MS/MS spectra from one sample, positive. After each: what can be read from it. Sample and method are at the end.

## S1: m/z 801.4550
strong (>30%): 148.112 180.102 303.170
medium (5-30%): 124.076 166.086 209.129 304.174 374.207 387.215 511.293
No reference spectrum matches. No formula scored well. By mass alone: 148.112 C10H14N+, 124.076 C7H10NO+. RT 230 s.

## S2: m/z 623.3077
strong (>30%): 299.139 [C17H19N2O3+] 301.155 [C17H21N2O3+] 305.150 [C16H21N2O4+] 468.213 [C25H30N3O6+ loss of C8H13NO2]
medium (5-30%): 138.092 [C8H12NO+] 287.139 [C16H19N2O3+] 289.154 [C16H21N2O3+] 300.143 302.159 414.179 [C22H26N2O6+•]
Ion C33H43N4O8+, likely [M+H]+ of C33H42N4O8; structure open. Confidence 0.81. RT 239 s.

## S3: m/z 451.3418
strong (>30%): 81.070 [C6H9+] 85.065 [C5H9O+] 95.086 [C7H11+] 107.086 [C8H11+] 109.101 [C8H13+] 145.102 [C11H13+] 180.102 251.180 379.299 [C27H39O+ loss of H8O4] 397.311 [C27H41O2+ loss of 3 H2O]
Ion C27H47O5+, likely [M+H]+ of C27H46O5; structure open. Confidence 0.86. RT 238 s.

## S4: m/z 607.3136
strong (>30%): 180.102 [C10H14NO2+] 303.170 [C17H23N2O3+]
medium (5-30%): 124.076 [C7H10NO+] 181.106 287.139 [C16H19N2O3+] 304.174 305.150 [C16H21N2O4+]
weak (<5%): 301.155 306.153
Best ion formula, uncertain: C33H43N4O7+. Confidence 0.82. RT 228 s.

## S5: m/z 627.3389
strong (>30%): 180.102 [C10H14NO2+] 303.171 [C17H23N2O3+]
medium (5-30%): 124.076 [C7H10NO+] 181.105 304.174 337.176 [C17H25N2O5+]
weak (<5%): 338.180
Best ion formula, uncertain: C33H47N4O8+. Another ion of the same compound would help confirm this. Confidence 0.81. RT 221 s.

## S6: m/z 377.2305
strong (>30%): 72.081 359.270 377.230 [C20H34NaO5+ precursor]
medium (5-30%): 107.086 [C8H11+] 121.101 [C9H13+] 243.174 [C17H23O+ loss of C3H11NaO4] 261.183 [C15H26NaO2+ loss of C5H8O3] 271.169 [C18H23O2+ loss of C2H11NaO3] 342.243 360.273
Ion C20H34NaO5+, likely [M+Na]+ of C20H34O5; structure open. Confidence 0.97. RT 220 s.

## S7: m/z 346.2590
strong (>30%): 173.118 [C9H17O3+ loss of C9H19NO2] 243.149 275.201 [C18H27O2+ loss of H9NO3] 303.171
medium (5-30%): 81.070 [C6H9+] 95.086 [C7H11+] 107.086 [C8H11+] 109.101 [C8H13+] 155.107 [C9H15O2+ loss of C9H21NO3] 195.139
Ion C18H36NO5+, likely [M+NH4]+ of C18H32O5; structure open. Confidence 0.98. RT 222 s.

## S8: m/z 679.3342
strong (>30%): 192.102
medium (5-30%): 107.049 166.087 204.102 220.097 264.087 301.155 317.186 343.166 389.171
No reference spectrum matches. Ranked ion formulas (unconfirmed): C36H47N4O9+ (score 0.12, explains 100%). By mass alone: 107.049 C7H7O+. RT 229 s.

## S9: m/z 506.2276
strong (>30%): 81.070 [C6H9+] 109.102 [C8H13+] 121.101 [C9H13+] 180.102 [C10H14NO2+] 202.084 [C10H13NNaO2+] 313.153 [C16H22N2NaO3+ loss of C10H11NO3] 355.264 506.229 [C26H33N3NaO6+ precursor]
medium (5-30%): 107.086 [C8H11+] 373.273
Ion C26H33N3NaO6+, likely [M+Na]+ of C26H33N3O6; structure open. Confidence 0.71. RT 224 s.

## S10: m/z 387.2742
strong (>30%): 67.055 [C5H7+] 81.070 [C6H9+] 93.070 [C7H9+] 95.086 [C7H11+] 107.086 [C8H11+] 109.101 [C8H13+] 123.117 [C9H15+] 173.118 [C9H17O3+] 277.217 [C18H29O2+ loss of C3H10O4] 353.248
Ion C21H39O6+, likely [M+H]+ of C21H38O6; structure open. Confidence 0.87. RT 227 s.

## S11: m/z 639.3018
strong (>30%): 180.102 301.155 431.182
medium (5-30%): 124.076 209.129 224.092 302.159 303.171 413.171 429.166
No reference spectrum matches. No formula scored well. By mass alone: 124.076 C7H10NO+. RT 237 s.

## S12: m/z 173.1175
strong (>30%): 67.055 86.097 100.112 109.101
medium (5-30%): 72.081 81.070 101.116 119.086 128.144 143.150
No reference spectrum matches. No formula scored well. Neutral losses: CH2O2 + H2O to 109.101. By mass alone: 109.101 C8H13+, 100.112 C6H14N+, 81.070 C6H9+, 67.055 C5H7+. RT 234 s.

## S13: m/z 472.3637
strong (>30%): 145.086 [C7H13O3+] 401.305 [C26H41O3+ loss of H9NO3] 402.309 419.316 [C26H43O4+ loss of 2 H2O + NH3]
medium (5-30%): 81.070 [C6H9+] 107.086 [C8H11+] 145.102 [C11H13+] 180.102 [C10H14NO2+] 227.139 253.195 [C19H25+]
Best ion formula, uncertain: C26H50NO6+. Class: Steroids and steroid derivatives. Confidence 0.88. RT 229 s.

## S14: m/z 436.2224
strong (>30%): 130.065 [C9H8N+] 144.045 [C9H6NO+] 164.071 [C9H10NO2+] 182.082 [C9H12NO3+] 311.139 [C18H19N2O3+ loss of C7H11NO]
medium (5-30%): 81.070 [C6H9+] 95.086 [C7H11+] 126.092 [C7H12NO+] 145.101 [C11H13+] 312.143
Best ion formula, uncertain: C25H30N3O4+. A better scan would help confirm this. Confidence 0.62. RT 229 s.

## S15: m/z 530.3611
strong (>30%): 110.071 [C5H8N3+] 156.077 [C6H10N3O2+]
medium (5-30%): 81.070 [C6H9+] 86.097 [C5H12N+] 128.107 [C7H14NO+] 145.065 [C10H9O+] 274.144 [C16H20NO3+] 387.228 [C22H31N2O4+ loss of C8H17NO] 512.350 [C30H46N3O4+ loss of H2O] 530.361 [C30H48N3O5+ precursor]
Best ion formula, uncertain: C30H48N3O5+. Confidence 0.57. RT 228 s.

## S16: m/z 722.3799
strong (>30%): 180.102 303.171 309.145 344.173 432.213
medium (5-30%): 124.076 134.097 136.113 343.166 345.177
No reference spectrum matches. No formula scored well. By mass alone: 136.113 C9H14N+, 134.097 C9H12N+, 124.076 C7H10NO+. RT 238 s.

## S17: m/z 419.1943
strong (>30%): 294.110 [C16H17NNaO3+ loss of C7H11NO] 419.194 [C23H28N2NaO4+ precursor]
medium (5-30%): 147.066 [C6H11O4+] 159.092 [C10H11N2+] 188.069 [C9H11NNaO2+] 294.135 [C16H19N2NaO2+•] 295.114
weak (<5%): 95.086 [C7H11+] 215.081 [C12H11N2O2+] 295.141 [C16H20N2NaO2+ loss of C7H8O2]
Best ion formula, uncertain: C23H28N2NaO4+. Confidence 0.60. RT 223 s.

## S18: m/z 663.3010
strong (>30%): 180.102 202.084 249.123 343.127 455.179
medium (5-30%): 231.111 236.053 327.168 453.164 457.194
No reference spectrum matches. No formula scored well. RT 228 s.

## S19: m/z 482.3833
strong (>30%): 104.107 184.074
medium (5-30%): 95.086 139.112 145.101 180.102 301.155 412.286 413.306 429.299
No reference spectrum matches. No formula scored well. By mass alone: 145.101 C11H13+, 139.112 C9H15O+, 104.107 C5H14NO+, 95.086 C7H11+. Often a marker: 104.107 (choline); isomers are possible. RT 236 s.

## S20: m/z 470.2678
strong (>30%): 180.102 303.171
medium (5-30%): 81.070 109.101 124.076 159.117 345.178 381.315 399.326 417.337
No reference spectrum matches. No formula scored well. By mass alone: 159.117 C12H15+, 124.076 C7H10NO+, 109.101 C8H13+, 81.070 C6H9+. RT 234 s.

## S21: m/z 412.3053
strong (>30%): 341.248 [C23H33O2+ loss of H9NO3] 359.258 [C23H35O3+ loss of 2 H2O + NH3]
medium (5-30%): 81.070 [C6H9+] 95.086 [C7H11+] 107.086 [C8H11+] 159.117 [C12H15+] 171.117 [C13H15+] 323.237 [C23H31O+ loss of H11NO4] 342.251 360.262
Tentatively Norcholic acid, CC(CC(=O)O)C1CCC2C3C(O)CC4CC(O)CCC4(C)C3CC(O)C12C (C23H38O5, [M+NH4]+). Confidence 0.53. RT 239 s.
Candidates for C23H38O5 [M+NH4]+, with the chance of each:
- 0.53 Norcholic acid, CC(CC(=O)O)C1CCC2C3C(O)CC4CC(O)CCC4(C)C3CC(O)C12C
- 0.08 CC(CCC(=O)O)C1CCC2C1C(O)CC1C2C(O)CC2CC(O)CCC21C
- 0.05 CC(CCC(=O)O)C1CCC2C3C(O)CC4CC(O)CCC4C3CC(O)C12C
- 0.04 Noravicholic acid, CC(CC(=O)O)C1C(O)CC2C3C(O)CC4CC(O)CCC4(C)C3CCC21C
- 0.04 CC(CCC(=O)O)C1C(O)CC2C1CCC1C2C(O)CC2CC(O)CCC21C
- 0.26 other

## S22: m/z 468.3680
strong (>30%): 180.102 [C10H14NO2+] 303.171 344.173 415.321 [C27H43O3+ loss of 2 H2O + NH3]
medium (5-30%): 81.070 [C6H9+] 95.086 [C7H11+] 109.101 [C8H13+] 343.165 345.178 397.310 [C27H41O2+ loss of H9NO3]
Best ion formula, uncertain: C27H50NO5+. Confidence 0.76. RT 234 s.

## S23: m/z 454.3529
strong (>30%): 95.086 [C7H11+] 145.102 [C11H13+] 251.180 283.206 347.273 365.284 [C26H37O+ loss of H11NO4] 366.288 383.295 [C26H39O2+ loss of H9NO3] 401.305 [C26H41O3+ loss of 2 H2O + NH3]
medium (5-30%): 239.180 [C18H23+]
Ion C26H48NO5+, likely [M+NH4]+ of C26H44O5; structure open. Confidence 0.90. RT 233 s.

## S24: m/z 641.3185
strong (>30%): 180.102 [C10H14NO2+]
medium (5-30%): 124.076 [C7H10NO+] 162.091 [C10H12NO+] 181.106 206.082 [C11H12NO3+] 208.097 [C11H14NO3+] 280.118 [C14H18NO5+] 303.171 [C17H23N2O3+] 308.113 [C15H18NO6+] 398.208 [C22H28N3O4+]
Best ion formula, uncertain: C33H45N4O9+. Another ion of the same compound would help confirm this. Confidence 0.68. RT 227 s.

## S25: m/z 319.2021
strong (>30%): 194.118 [C11H16NO2+ loss of C7H11NO]
medium (5-30%): 195.122 201.055 202.059
Best ion formula, uncertain: C18H27N2O3+. Confidence 0.53. RT 224 s.

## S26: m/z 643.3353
strong (>30%): 162.091 [C10H12NO+] 180.102 [C10H14NO2+] 206.082 [C11H12NO3+] 303.171 [C17H23N2O3+]
medium (5-30%): 124.076 [C7H10NO+] 166.086 [C9H12NO2+] 181.106 207.085 210.113 [C11H16NO3+] 310.128 [C13H18N4O5+•]
Best ion formula, uncertain: C33H47N4O9+. Another ion of the same compound would help confirm this. Confidence 0.60. RT 222 s.

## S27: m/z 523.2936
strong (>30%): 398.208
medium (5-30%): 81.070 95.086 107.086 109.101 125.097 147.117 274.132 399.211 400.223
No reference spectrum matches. No formula scored well. By mass alone: 147.117 C11H15+, 125.097 C8H13O+, 109.101 C8H13+, 107.086 C8H11+, 95.086 C7H11+, 81.070 C6H9+. RT 238 s.

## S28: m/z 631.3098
strong (>30%): 180.102 [C10H14NO2+] 202.084 [C10H13NNaO2+] 313.152 [C16H22N2NaO3+] 329.148 [C16H22N2NaO4+]
medium (5-30%): 148.112 [C10H14N+] 181.106 314.156 315.169 [C16H24N2NaO3+] 325.153 [C17H22N2NaO3+] 341.147 [C17H22N2NaO4+]
Ion C33H44N4NaO7+, likely [M+Na]+ of C33H44N4O7; structure open. Another ion of the same compound would help confirm this. Confidence 0.70. RT 234 s.

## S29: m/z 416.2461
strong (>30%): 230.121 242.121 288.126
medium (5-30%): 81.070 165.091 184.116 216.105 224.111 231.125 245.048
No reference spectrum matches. Ranked ion formulas (unconfirmed): C21H38NO5S+ (score 0.50, explains 89%). If right, neutral C21H37NO5S, [M+H]+. If C21H38NO5S+: assigned ions: 288.126 C13H22NO4S+, 245.048 C10H13O5S+, 242.121 C12H20NO2S+, 230.121 C11H20NO2S+, 224.111 C12H18NOS+, 216.105 C10H18NO2S+, 184.116 C10H18NS+, 165.091 C10H13O2+, 81.070 C6H9+. RT 239 s.

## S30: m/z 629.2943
strong (>30%): 180.102 [C10H14NO2+] 202.084 [C10H13NNaO2+] 303.170 [C17H23N2O3+] 313.152
medium (5-30%): 148.112 [C10H14N+] 181.105 325.152 327.132 [C16H20N2NaO4+] 329.147 338.186 [C20H24N3O2+]
Ion C33H42N4NaO7+, likely [M+Na]+ of C33H42N4O7; structure open. Confidence 0.77. RT 235 s.

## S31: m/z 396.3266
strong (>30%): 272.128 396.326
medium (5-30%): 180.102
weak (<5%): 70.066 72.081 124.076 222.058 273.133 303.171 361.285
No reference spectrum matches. No formula scored well. By mass alone: 124.076 C7H10NO+, 70.066 C4H8N+. RT 220 s.

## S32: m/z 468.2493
strong (>30%): 344.173 [C19H24N2O4+•]
medium (5-30%): 81.070 [C6H9+] 98.984 107.086 [C8H11+] 109.101 [C8H13+] 180.102 [C10H14NO2+] 343.165 [C19H23N2O4+ loss of C7H11NO] 345.178 415.321 468.249 [C26H34N3O5+ precursor]
Best ion formula, uncertain: C26H34N3O5+. Possibly formed in the source. Confidence 0.55. RT 236 s.

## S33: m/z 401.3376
strong (>30%): 72.081 [C4H10N+] 401.338 [C22H45N2O4+ precursor]
medium (5-30%): 81.070 [C6H9+] 95.086 [C7H11+] 107.086 [C8H11+] 109.101 [C8H13+] 133.102 [C10H13+] 256.097 366.300 [C22H40NO3+ loss of H2O + NH3] 383.327 [C22H43N2O3+ loss of H2O]
Ion C22H45N2O4+, likely [M+H]+ of C22H44N2O4; structure open. A better scan would help confirm this. Confidence 0.86. RT 218 s.

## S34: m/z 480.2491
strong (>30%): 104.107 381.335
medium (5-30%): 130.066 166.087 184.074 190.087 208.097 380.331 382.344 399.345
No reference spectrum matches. No formula scored well. By mass alone: 130.066 C9H8N+, 104.107 C5H14NO+. Often a marker: 130.066 (indole methylene), 104.107 (choline); isomers are possible. RT 222 s.

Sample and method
Sample origin: Homo sapiens
Instrument: Q Exactive
Preparation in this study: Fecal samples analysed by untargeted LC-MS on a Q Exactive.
Material: feces
Clinical group: inflammatory bowel disease
Study: IBD Stool Samples Metabolomics
Keywords: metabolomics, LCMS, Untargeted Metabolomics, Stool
